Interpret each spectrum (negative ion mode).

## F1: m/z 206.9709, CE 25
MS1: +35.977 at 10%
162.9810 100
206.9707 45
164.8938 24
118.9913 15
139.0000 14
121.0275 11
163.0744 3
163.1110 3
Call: Likely inorganic or metal-containing ion. Elutes at 1205 s.

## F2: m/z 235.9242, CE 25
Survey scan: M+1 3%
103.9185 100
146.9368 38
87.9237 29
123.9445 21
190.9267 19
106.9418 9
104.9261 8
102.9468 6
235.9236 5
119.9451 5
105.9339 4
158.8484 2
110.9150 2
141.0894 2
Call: Likely inorganic or metal-containing ion. Elutes at 1204 s.

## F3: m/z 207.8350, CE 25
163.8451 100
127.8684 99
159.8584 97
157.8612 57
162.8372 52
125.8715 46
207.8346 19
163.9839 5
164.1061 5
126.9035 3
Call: Likely inorganic or metal-containing ion. Elutes at 1205 s.

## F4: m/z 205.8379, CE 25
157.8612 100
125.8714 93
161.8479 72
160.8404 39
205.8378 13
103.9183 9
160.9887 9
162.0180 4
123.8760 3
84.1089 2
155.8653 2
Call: Likely inorganic or metal-containing ion. A better scan would help confirm this. Elutes at 1202 s.

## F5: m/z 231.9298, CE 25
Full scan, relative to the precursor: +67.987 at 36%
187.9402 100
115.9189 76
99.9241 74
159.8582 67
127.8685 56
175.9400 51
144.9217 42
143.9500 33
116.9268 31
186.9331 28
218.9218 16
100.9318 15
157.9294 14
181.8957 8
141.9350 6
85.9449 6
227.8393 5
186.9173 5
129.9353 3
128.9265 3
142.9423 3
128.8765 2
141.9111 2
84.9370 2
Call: Likely inorganic or metal-containing ion. Elutes at 1203 s.

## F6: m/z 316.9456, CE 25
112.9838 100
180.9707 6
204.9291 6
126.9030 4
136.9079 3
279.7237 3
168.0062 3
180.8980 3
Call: Likely inorganic or metal-containing ion. The spectrum may be mixed. Elutes at 1205 s.

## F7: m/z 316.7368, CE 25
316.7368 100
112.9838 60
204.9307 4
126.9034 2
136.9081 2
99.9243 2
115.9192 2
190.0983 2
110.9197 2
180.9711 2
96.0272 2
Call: Likely inorganic or metal-containing ion. The spectrum may be mixed. Elutes at 1205 s.

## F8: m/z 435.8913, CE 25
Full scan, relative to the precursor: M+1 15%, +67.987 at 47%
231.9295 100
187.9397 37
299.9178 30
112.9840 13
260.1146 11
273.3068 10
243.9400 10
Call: Likely inorganic or metal-containing ion. Elutes at 1204 s.

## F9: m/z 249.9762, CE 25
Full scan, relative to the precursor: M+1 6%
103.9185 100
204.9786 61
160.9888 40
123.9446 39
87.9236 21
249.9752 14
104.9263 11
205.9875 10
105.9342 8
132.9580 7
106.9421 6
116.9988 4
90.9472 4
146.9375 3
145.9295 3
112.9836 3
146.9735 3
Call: Likely inorganic or metal-containing ion. Elutes at 1203 s.

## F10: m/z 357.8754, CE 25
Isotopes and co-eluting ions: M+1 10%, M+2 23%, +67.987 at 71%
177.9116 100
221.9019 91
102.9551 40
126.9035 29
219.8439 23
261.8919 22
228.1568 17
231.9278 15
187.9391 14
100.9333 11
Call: Likely inorganic or metal-containing ion. Elutes at 1204 s.

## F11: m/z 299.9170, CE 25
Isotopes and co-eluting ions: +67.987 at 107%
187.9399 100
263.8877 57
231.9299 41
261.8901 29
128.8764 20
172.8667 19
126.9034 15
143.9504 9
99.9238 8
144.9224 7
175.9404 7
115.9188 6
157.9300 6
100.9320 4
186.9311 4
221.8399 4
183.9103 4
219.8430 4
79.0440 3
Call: Likely inorganic or metal-containing ion. Elutes at 1203 s.

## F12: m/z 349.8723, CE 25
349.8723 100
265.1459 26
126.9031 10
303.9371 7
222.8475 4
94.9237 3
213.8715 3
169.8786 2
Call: Likely inorganic or metal-containing ion. Elutes at 1202 s.

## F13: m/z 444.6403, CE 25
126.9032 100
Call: Likely inorganic or metal-containing ion. A better scan would help confirm this. Elutes at 1204 s.

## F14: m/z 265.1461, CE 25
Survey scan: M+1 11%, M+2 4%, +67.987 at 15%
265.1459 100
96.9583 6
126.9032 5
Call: Likely inorganic or metal-containing ion. Elutes at 1204 s.

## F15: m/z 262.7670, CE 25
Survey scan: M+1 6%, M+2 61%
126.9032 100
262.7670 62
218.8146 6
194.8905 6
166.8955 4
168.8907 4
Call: Likely inorganic or metal-containing ion. Elutes at 1202 s.

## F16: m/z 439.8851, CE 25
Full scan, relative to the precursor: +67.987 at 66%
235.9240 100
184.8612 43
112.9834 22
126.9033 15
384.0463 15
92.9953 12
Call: Likely inorganic or metal-containing ion. Elutes at 1203 s.

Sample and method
Source: Mus musculus
MS platform: Thermo Q Exactive Plus Orbitrap
Genotype: wild type
Material: liver
Time: 16 weeks
Treatment: normal diet
Method: negative mode, reversed phase C18
Sample: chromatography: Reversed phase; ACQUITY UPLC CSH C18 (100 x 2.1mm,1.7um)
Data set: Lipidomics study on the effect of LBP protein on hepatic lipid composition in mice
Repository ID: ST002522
